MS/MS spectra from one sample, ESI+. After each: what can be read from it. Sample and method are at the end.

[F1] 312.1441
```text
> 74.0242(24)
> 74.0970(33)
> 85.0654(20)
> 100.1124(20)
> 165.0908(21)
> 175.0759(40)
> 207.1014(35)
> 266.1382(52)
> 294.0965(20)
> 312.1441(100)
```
Likely formula C15H21NO6 ([M+H]+, ion C15H22NO6+). tR 167 s.
Possible structures for C15H21NO6 [M+H]+ (probability): 0.40 Domoic acid, CC(=CC=CC(C)C(=O)O)C1CNC(C(=O)O)C1CC(=O)O; 0.60 none of these
Fragment ions: 312.1441 = C15H22NO6+ precursor; 207.1014 = C12H15O3+; 175.0759 = C11H11O2+; 165.0908 = C10H13O2+; 100.1124 = C6H14N+; 85.0654 = C5H9O+; 74.0970 = C4H12N+; 74.0242 = C2H4NO2+

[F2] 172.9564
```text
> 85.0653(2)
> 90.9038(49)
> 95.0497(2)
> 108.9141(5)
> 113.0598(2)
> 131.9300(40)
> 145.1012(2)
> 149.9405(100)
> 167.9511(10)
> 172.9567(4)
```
Reads as inorganic or metal-containing ion. tR 168 s.

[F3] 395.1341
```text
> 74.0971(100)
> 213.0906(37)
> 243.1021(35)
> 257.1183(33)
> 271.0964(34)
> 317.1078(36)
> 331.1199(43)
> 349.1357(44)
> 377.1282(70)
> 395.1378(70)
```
Likely formula C19H22O9 ([M+H]+, ion C19H23O9+). tR 168 s.
Fragment ions: 395.1378 = C19H23O9+ precursor; 271.0964 = C16H15O4+; 257.1183 = C16H17O3+; 243.1021 = C15H15O3+; 213.0906 = C14H13O2+

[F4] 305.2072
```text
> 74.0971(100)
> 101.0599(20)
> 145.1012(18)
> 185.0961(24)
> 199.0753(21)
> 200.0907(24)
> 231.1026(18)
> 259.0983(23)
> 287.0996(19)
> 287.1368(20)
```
Low-mass fragments fit 101.0599 C5H9O2+, 74.0971 C4H12N+. Formula candidates: C14H29N2O5+, score 0.19. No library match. tR 169 s.

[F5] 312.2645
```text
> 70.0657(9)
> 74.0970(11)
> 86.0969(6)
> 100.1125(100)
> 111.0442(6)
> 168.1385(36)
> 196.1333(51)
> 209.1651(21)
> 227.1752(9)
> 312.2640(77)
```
Ion formula probably C17H34N3O2+. This spectrum alone may not be enough to confirm it. tR 170 s.
Fragment ions: 312.2640 = C17H34N3O2+ precursor; 227.1752 = C12H23N2O2+; 209.1651 = C12H21N2O+; 196.1333 = C11H18NO2+; 168.1385 = C10H18NO+; 111.0442 = C6H7O2+; 100.1125 = C6H14N+; 86.0969 = C5H12N+; 74.0970 = C4H12N+; 70.0657 = C4H8N+

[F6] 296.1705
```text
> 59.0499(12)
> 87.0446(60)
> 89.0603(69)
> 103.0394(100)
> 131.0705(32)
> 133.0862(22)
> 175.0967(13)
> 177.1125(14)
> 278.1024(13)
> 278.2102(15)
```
[M+NH4]+ of C12H22O7; best candidate, uncertain: 1,4,7,10,13,16-hexaoxacyclooctadecan-2-one, O=C1COCCOCCOCCOCCOCCO1. tR 170 s.
Possible structures for C12H22O7 [M+NH4]+ (probability): 0.63 1,4,7,10,13,16-hexaoxacyclooctadecan-2-one, O=C1COCCOCCOCCOCCOCCO1; 0.37 none of these
Fragment ions: 177.1125 = C8H17O4+; 175.0967 = C8H15O4+; 133.0862 = C6H13O3+; 131.0705 = C6H11O3+; 103.0394 = C4H7O3+; 89.0603 = C4H9O2+; 87.0446 = C4H7O2+; 59.0499 = C3H7O+

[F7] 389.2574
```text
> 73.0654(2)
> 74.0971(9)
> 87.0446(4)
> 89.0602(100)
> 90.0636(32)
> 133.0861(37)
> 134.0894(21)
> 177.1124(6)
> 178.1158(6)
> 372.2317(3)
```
[M+NH4]+ of C16H34O9, probably Octaethylene glycol, OCCOCCOCCOCCOCCOCCOCCOCCO. Likely class: Organooxygen compounds. What was isolated is the M+1 isotope of that ion. tR 171 s.

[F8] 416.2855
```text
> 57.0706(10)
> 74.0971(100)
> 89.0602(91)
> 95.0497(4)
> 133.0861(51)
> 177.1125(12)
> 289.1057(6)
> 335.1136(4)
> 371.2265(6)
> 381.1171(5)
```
Ion formula probably C18H42NO9+. tR 171 s.
Fragment ions: 177.1125 = C8H17O4+; 133.0861 = C6H13O3+; 89.0602 = C4H9O2+; 57.0706 = C4H9+

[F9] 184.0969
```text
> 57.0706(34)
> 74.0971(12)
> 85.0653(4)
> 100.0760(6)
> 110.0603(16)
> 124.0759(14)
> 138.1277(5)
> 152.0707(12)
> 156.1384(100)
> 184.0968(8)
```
Ion formula C9H14NO3+; adduct and structure open. tR 171 s.

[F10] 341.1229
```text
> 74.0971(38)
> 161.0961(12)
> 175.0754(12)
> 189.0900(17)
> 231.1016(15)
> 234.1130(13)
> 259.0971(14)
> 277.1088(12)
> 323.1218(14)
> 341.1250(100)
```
Ion formula probably C16H21O8+. tR 172 s.
Fragment ions: 341.1250 = C16H21O8+ precursor; 259.0971 = C15H15O4+; 231.1016 = C14H15O3+; 175.0754 = C11H11O2+; 161.0961 = C11H13O+

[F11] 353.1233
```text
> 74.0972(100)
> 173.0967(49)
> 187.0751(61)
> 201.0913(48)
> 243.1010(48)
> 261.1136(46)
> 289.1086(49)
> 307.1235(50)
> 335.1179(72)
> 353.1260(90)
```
Likely formula C17H20O8 ([M+H]+, ion C17H21O8+). tR 173 s.
Fragment ions: 353.1260 = C17H21O8+ precursor; 289.1086 = C16H17O5+; 261.1136 = C15H17O4+; 201.0913 = C13H13O2+; 187.0751 = C12H11O2+; 173.0967 = C12H13O+

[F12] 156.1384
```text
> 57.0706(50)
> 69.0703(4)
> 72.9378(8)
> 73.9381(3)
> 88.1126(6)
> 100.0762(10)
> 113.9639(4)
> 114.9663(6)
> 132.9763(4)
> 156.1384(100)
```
Likely formula C9H17NO ([M+H]+, ion C9H18NO+). tR 173 s.
Fragment ions: 156.1384 = C9H18NO+ precursor; 100.0762 = C5H10NO+; 88.1126 = C5H14N+; 69.0703 = C5H9+; 57.0706 = C4H9+

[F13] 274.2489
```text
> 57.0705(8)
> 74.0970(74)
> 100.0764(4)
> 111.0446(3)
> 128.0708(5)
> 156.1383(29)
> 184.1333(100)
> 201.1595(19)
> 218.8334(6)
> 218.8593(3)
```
Low-mass fragments fit 156.1383 C9H18NO+, 74.0970 C4H12N+. Formula candidates: C14H32N3O2+, score 0.20. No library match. tR 174 s.

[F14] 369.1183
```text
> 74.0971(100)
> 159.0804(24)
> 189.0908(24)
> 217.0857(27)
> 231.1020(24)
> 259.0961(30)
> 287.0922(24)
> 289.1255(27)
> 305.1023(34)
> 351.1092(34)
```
Likely formula C17H20O9 ([M+H]+, ion C17H21O9+). tR 174 s.
Fragment ions: 305.1023 = C16H17O6+; 287.0922 = C16H15O5+; 259.0961 = C15H15O4+; 231.1020 = C14H15O3+; 217.0857 = C13H13O3+; 189.0908 = C12H13O2+; 159.0804 = C11H11O+

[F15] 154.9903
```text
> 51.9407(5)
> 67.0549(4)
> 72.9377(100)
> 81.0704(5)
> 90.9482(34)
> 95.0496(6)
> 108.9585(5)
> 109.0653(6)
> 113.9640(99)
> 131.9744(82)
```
Reads as inorganic or metal-containing ion. tR 174 s.

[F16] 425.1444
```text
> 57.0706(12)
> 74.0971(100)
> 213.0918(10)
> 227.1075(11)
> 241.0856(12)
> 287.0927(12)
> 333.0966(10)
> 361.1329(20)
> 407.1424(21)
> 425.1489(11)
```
Ion formula probably C20H25O10+. Another ion of the same compound would help confirm this. Some main peaks are unassigned, so the spectrum may be mixed. tR 175 s.

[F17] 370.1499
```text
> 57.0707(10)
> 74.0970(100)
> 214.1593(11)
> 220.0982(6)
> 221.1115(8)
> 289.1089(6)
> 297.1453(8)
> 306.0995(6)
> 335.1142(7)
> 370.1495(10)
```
Ion formula probably C17H24NO8+. This scan alone may not settle the call. tR 176 s.
Fragment ions: 370.1495 = C17H24NO8+ precursor; 220.0982 = C12H14NO3+; 214.1593 = C15H20N+; 74.0970 = C4H12N+; 57.0707 = C4H9+

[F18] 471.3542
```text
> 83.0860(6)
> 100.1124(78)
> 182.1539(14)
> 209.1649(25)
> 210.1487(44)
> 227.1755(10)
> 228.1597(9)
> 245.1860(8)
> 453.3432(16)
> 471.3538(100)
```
Tentatively NCCCCCCNC(=O)CCCCC(=O)NCCCCCCNC(=O)CCCCC(=O)O or a related isomer (C24H46N4O5, [M+H]+). tR 177 s.
Possible structures for C24H46N4O5 [M+H]+ (probability): 0.40 NCCCCCCNC(=O)CCCCC(=O)NCCCCCCNC(=O)CCCCC(=O)O; 0.60 none of these
Fragment ions: 471.3538 = C24H47N4O5+ precursor; 453.3432 = C24H45N4O4+; 245.1860 = C12H25N2O3+; 228.1597 = C12H22NO3+; 227.1755 = C12H23N2O2+; 210.1487 = C12H20NO2+; 209.1649 = C12H21N2O+; 182.1539 = C11H20NO+; 100.1124 = C6H14N+; 83.0860 = C6H11+

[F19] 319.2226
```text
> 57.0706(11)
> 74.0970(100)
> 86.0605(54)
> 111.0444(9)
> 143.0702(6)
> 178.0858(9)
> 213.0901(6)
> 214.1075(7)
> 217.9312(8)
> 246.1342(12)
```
Ion formula probably C15H31N2O5+. Another ion of the same compound would help confirm this. tR 177 s.
Fragment ions: 246.1342 = C11H20NO5+; 143.0702 = C7H11O3+; 111.0444 = C6H7O2+; 86.0605 = C4H8NO+; 74.0970 = C4H12N+; 57.0706 = C4H9+

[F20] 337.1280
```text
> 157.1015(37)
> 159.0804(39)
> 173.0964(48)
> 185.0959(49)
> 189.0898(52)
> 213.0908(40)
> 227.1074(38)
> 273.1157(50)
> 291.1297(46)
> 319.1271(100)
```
Low-mass fragments fit 159.0804 C11H11O+, 157.1015 C12H13+. No confident formula. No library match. tR 178 s.

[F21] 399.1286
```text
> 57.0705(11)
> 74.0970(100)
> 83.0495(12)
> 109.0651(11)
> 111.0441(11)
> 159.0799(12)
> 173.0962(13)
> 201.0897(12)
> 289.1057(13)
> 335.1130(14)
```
Ion formula probably C18H23O10+. This scan alone may not settle the call. tR 179 s.

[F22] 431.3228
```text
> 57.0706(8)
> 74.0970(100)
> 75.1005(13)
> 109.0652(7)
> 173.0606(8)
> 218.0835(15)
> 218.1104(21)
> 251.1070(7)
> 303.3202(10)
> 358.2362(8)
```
Low-mass fragments fit 109.0652 C7H9O+, 74.0970 C4H12N+. No confident formula. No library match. tR 180 s.

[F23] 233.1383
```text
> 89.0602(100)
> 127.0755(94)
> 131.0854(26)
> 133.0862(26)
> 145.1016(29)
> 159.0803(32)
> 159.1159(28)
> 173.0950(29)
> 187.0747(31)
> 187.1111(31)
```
Likely formula C11H20O5 ([M+H]+, ion C11H21O5+). tR 181 s.
Fragment ions: 133.0862 = C6H13O3+; 131.0854 = C10H11+; 127.0755 = C7H11O2+; 89.0602 = C4H9O2+

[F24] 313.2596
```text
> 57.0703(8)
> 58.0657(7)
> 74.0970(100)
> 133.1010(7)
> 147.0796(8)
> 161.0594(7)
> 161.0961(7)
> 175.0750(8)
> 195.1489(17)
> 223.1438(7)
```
Low-mass fragments fit 133.1010 C10H13+, 74.0970 C4H12N+, 58.0657 C3H8N+, 57.0703 C4H9+. Formula candidates: C16H33N4O2+, score 0.16. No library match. tR 181 s.

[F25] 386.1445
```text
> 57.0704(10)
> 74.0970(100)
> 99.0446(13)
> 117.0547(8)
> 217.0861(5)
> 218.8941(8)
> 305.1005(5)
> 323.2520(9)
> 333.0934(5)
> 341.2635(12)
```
Ion formula probably C17H24NO9+. This scan alone may not settle the call. tR 182 s.
Fragment ions: 217.0861 = C13H13O3+; 117.0547 = C5H9O3+; 99.0446 = C5H7O2+; 57.0704 = C4H9+

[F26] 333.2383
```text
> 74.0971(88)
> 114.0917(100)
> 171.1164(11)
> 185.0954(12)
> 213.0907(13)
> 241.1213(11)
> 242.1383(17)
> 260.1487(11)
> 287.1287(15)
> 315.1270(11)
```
Likely formula C16H29NO5 ([M+NH4]+, ion C16H33N2O5+). This scan alone may not settle the call. tR 183 s.
Fragment ions: 171.1164 = C13H15+; 114.0917 = C6H12NO+; 74.0971 = C4H12N+

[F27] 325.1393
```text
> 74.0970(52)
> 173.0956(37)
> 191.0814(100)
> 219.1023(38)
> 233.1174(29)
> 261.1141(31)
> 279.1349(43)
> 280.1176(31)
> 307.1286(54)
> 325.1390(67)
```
Ion formula probably C15H21N2O6+. tR 184 s.
Fragment ions: 325.1390 = C15H21N2O6+ precursor; 307.1286 = C15H19N2O5+; 280.1176 = C14H18NO5+; 279.1349 = C14H19N2O4+; 233.1174 = C14H17O3+; 219.1023 = C13H15O3+; 191.0814 = C10H11N2O2+; 173.0956 = C12H13O+; 74.0970 = C4H12N+

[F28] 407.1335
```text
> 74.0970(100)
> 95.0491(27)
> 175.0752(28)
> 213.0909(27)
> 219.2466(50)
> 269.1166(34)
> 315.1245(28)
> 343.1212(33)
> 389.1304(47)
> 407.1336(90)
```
Ion formula probably C20H23O9+. tR 184 s.
Fragment ions: 407.1336 = C20H23O9+ precursor; 213.0909 = C14H13O2+; 175.0752 = C11H11O2+; 95.0491 = C6H7O+

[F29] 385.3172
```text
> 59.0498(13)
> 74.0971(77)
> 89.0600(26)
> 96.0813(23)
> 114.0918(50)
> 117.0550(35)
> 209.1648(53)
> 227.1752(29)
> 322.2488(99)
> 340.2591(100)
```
Neutral losses: C2H7N to 340.2591. Low-mass fragments fit 117.0550 C5H9O3+, 114.0918 C6H12NO+, 96.0813 C6H10N+, 89.0600 C4H9O2+, 74.0971 C4H12N+. No confident formula. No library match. tR 185 s.

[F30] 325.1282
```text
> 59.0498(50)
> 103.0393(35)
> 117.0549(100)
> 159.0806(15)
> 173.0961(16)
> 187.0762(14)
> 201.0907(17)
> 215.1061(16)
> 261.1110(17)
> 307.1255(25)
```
Likely formula C16H20O7 ([M+H]+, ion C16H21O7+). tR 186 s.
Fragment ions: 215.1061 = C14H15O2+; 201.0907 = C13H13O2+; 187.0762 = C12H11O2+; 173.0961 = C12H13O+; 159.0806 = C11H11O+; 117.0549 = C5H9O3+; 103.0393 = C4H7O3+; 59.0498 = C3H7O+

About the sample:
Source given for the study: environmental samples
Instrument: Q Exactive
Study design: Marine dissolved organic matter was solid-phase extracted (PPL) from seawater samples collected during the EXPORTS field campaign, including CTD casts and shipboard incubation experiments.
Method: LC-MS/MS positive mode, Q Exactive
Material: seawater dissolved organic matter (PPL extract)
Setting: shipboard incubation experiment
Project: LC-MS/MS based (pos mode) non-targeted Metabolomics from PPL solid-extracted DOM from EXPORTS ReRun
